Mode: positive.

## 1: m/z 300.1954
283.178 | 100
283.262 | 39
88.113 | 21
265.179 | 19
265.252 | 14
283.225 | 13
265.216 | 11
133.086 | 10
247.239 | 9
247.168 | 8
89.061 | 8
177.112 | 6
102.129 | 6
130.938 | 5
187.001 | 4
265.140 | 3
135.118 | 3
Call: Low-mass fragments fit 89.061 C4H9O2+. tR 763 s.

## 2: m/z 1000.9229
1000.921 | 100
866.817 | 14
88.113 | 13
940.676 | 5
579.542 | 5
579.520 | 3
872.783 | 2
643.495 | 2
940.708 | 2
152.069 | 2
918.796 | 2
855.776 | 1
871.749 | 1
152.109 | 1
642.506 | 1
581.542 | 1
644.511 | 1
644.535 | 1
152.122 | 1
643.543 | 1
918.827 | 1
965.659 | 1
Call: Best ion formula, uncertain: C64H122NO6+. tR 649 s.

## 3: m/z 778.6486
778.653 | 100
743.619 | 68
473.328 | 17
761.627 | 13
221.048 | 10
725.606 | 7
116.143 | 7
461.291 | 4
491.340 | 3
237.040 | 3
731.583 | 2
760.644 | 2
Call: Losses from the precursor: NH3 to 761.627. Low-mass fragments fit 116.143 C7H18N+. tR 760 s.

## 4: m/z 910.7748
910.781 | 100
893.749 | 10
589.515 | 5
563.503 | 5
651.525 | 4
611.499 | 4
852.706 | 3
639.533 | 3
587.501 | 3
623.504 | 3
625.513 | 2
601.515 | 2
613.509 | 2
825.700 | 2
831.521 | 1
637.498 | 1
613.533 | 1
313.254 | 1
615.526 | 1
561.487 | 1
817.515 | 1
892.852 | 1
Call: Best ion formula, uncertain: C58H102NO6+. What was isolated is the M+2 isotope of that ion. (p = 0.66). tR 610 s.

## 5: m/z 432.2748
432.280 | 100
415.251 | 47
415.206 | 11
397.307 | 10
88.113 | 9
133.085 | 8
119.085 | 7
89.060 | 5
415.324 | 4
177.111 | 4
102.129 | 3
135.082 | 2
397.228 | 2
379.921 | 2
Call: Losses from the precursor: NH3 to 415.251. Low-mass fragments fit 119.085 C9H11+, 102.129 C6H16N+, 89.060 C4H9O2+. tR 754 s.

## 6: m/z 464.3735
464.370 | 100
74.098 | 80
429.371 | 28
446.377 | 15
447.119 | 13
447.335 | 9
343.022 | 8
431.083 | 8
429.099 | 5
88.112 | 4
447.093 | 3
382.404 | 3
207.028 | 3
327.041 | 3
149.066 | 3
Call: Best ion formula, uncertain: C28H50NO4+. This scan alone may not settle the call. tR 586 s.

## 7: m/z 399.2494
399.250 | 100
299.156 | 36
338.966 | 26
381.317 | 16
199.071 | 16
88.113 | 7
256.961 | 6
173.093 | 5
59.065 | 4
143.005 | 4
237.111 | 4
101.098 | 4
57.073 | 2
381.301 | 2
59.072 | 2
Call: Best ion formula, uncertain: C18H40O7P+. The call may need more than this one scan. tR 486 s.

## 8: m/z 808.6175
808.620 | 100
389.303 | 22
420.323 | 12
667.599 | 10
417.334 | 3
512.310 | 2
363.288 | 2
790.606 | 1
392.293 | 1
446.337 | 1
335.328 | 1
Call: A weak lead: PE O-42:5, C47H86NO7P, [M+H]+. (p = 0.57). tR 482 s.
Annotated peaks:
- 363.288 = C23H39O3+
- 389.303 = C25H41O3+
- 417.334 = C27H45O3+
- 512.310 = C27H47NO6P+
- 667.599 = C45H79O3+
- 790.606 = C47H85NO6P+
- 808.620 = C47H87NO7P+ precursor

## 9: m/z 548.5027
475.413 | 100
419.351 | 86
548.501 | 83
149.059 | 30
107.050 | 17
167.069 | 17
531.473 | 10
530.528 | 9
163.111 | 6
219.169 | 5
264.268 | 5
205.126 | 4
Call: Likely Irganox 1076, CCCCCCCCCCCCCCCCCCOC(=O)CCc1cc(C(C)(C)C)c(O)c(C(C)(C)C)c1 or a close isomer (C35H62O3, [M+NH4]+). Likely class: Fatty Acyls. (p = 0.87). tR 517 s.
Annotated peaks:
- 149.059 = C9H9O2+
- 163.111 = C11H15O+
- 167.069 = C9H11O3+
- 264.268 = C18H34N+
- 419.351 = C27H47O3+
- 475.413 = C31H55O3+
- 531.473 = C35H63O3+
- 548.501 = C35H66NO3+ precursor
Candidates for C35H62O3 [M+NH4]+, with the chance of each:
- Irganox 1076, CCCCCCCCCCCCCCCCCCOC(=O)CCc1cc(C(C)(C)C)c(O)c(C(C)(C)C)c1 (39%)
- octadecyl 3-(2,3-ditert-butyl-4-hydroxyphenyl)propanoate, CCCCCCCCCCCCCCCCCCOC(=O)CCc1ccc(O)c(C(C)(C)C)c1C(C)(C)C (3%)
- other (58%)

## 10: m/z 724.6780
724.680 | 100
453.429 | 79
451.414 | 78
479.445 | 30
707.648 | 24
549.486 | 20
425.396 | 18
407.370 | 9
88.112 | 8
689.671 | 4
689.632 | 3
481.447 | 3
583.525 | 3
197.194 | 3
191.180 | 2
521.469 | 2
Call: Ranked ion formulas (unconfirmed): C45H90NO5+, score 0.86. Assuming C45H90NO5+: assigned ions: 479.445 C31H59O3+, 453.429 C29H57O3+, 451.414 C29H55O3+, 425.396 C27H53O3+. tR 593 s.

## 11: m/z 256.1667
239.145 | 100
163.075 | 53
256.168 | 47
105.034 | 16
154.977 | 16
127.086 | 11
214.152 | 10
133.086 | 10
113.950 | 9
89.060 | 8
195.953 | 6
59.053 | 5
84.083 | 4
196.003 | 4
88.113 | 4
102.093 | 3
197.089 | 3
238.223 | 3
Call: Low-mass fragments fit 133.086 C6H13O3+, 89.060 C4H9O2+. tR 876 s.

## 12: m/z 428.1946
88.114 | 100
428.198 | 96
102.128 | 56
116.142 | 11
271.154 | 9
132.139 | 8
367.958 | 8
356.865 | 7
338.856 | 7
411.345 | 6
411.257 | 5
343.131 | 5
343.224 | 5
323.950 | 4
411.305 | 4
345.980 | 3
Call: Low-mass fragments fit 132.139 C7H18NO+, 116.142 C7H18N+, 102.128 C6H16N+. tR 824 s.

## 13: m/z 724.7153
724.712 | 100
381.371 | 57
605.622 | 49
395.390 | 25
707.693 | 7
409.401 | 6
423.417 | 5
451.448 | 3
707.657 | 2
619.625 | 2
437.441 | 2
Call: Losses from the precursor: NH3 to 707.693. Ranked ion formulas (unconfirmed): C46H94NO4+, score 0.85. Assuming C46H94NO4+: main product ions: 707.693 C46H91O4+, 605.622 C41H81O2+, 451.448 C30H59O2+, 423.417 C28H55O2+, 409.401 C27H53O2+, 395.390 C26H51O2+, 381.371 C25H49O2+. tR 637 s.

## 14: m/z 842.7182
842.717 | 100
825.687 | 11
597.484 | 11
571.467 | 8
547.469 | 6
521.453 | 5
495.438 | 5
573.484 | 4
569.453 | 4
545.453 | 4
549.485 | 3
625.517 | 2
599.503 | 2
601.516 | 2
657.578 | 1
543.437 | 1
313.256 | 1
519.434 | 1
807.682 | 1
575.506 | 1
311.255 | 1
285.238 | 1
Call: Ion formula C53H96NO6+; adduct and structure open. Likely class: Glycerolipids. (p = 0.98). tR 584 s.
Annotated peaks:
- 495.438 = C31H59O4+
- 521.453 = C33H61O4+
- 543.437 = C35H59O4+
- 545.453 = C35H61O4+
- 547.469 = C35H63O4+
- 549.485 = C35H65O4+
- 569.453 = C37H61O4+
- 573.484 = C37H65O4+
- 597.484 = C39H65O4+
- 599.503 = C39H67O4+
- 601.516 = C39H69O4+
- 625.517 = C41H69O4+
- 657.578 = C43H77O4+
- 807.682 = C53H91O5+
- 842.717 = C53H96NO6+ precursor

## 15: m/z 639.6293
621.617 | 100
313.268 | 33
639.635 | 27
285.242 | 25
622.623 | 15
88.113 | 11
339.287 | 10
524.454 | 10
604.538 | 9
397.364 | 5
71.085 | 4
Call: Best ion formula, uncertain: C41H83O4+. Likely class: Glycerolipids. This scan alone may not settle the call. (p = 0.90). tR 576 s.
Annotated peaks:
- 285.242 = C17H33O3+
- 339.287 = C21H39O3+
- 621.617 = C41H81O3+

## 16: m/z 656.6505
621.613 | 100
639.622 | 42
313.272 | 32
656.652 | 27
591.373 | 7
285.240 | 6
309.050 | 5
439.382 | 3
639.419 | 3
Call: Losses from the precursor: NH3 to 639.622, H2O + NH3 to 621.613. tR 576 s.

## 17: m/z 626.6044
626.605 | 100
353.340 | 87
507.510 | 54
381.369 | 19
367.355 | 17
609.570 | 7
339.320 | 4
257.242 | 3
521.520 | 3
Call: Ranked ion formulas (unconfirmed): C39H80NO4+, score 0.78. If right, neutral C39H76O4, [M+NH4]+. Assuming C39H80NO4+: peaks explained: 507.510 C34H67O2+, 367.355 C24H47O2+, 353.340 C23H45O2+. tR 576 s.

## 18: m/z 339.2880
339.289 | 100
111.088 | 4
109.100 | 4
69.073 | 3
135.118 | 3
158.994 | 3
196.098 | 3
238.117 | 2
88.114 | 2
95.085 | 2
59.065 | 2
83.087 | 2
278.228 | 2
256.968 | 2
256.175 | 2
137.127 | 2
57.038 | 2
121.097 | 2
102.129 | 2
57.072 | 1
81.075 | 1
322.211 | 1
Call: Ion formula C21H39O3+; adduct and structure open. Possibly formed in the source. tR 476 s.

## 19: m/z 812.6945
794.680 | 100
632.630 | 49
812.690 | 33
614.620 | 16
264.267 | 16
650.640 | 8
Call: Ion formula C48H94NO8+; adduct and structure open. tR 498 s.

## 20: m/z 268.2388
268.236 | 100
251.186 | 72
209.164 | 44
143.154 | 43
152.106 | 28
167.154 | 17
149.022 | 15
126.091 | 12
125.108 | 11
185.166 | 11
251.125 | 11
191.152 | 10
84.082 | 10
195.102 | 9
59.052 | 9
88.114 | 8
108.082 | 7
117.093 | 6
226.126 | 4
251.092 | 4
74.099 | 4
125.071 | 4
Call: Low-mass fragments fit 167.154 C10H19N2+, 143.154 C8H19N2+, 125.108 C7H13N2+, 125.071 C6H9N2O+. tR 781 s.

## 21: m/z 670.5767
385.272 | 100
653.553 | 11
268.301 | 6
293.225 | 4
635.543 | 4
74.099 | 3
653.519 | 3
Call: Best ion formula, uncertain: C43H76NO4+. tR 500 s.
Annotated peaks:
- 293.225 = C22H29+
- 385.272 = C25H37O3+
- 653.553 = C43H73O4+

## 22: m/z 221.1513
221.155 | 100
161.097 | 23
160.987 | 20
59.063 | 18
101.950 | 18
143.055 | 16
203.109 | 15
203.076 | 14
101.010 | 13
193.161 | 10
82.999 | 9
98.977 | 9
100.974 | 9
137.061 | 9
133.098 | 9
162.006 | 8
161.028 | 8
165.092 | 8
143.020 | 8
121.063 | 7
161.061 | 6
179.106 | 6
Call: No annotation. tR 835 s.

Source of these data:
Organism or sample type: Homo sapiens
Study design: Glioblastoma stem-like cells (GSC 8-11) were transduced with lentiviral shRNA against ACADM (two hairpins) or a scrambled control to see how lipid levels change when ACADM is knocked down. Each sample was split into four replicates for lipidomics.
This injection: genotype: ACADM knockdown (shACADM4); material: cultured cells; strain: GSC 8-11
Title: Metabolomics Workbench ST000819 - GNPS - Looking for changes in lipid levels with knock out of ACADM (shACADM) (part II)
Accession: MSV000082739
